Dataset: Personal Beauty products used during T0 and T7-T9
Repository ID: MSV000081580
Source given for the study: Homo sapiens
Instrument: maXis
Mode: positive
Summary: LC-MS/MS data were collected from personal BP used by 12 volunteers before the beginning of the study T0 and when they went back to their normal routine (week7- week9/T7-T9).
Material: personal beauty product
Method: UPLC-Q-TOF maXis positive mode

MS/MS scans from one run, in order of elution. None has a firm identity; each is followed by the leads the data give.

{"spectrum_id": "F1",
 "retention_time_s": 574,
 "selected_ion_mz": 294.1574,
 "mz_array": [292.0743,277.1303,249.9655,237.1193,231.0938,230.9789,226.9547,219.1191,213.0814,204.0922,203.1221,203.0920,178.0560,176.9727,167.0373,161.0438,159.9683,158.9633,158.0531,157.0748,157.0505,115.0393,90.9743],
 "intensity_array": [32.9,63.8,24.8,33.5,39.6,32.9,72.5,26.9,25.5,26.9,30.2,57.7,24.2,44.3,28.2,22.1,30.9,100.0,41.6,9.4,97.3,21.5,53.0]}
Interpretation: Ion formula probably C12H24NO7+. This ion alone may not settle the call. Some main peaks are unassigned, so the spectrum may be mixed.

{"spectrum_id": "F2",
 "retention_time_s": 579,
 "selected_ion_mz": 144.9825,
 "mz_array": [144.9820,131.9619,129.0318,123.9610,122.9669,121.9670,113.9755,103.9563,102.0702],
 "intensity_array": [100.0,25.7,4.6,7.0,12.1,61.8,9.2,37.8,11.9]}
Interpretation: Reads as inorganic or metal-containing ion. (p = 0.80)

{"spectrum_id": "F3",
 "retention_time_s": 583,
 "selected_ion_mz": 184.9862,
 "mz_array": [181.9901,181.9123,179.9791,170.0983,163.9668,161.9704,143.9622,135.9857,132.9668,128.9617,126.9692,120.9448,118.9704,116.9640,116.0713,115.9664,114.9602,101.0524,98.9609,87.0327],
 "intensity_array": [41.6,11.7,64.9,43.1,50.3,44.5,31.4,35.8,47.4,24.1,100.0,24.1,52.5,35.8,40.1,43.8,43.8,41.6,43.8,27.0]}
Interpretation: Reads as inorganic or metal-containing ion. A better scan would help confirm this. (p = 0.78)
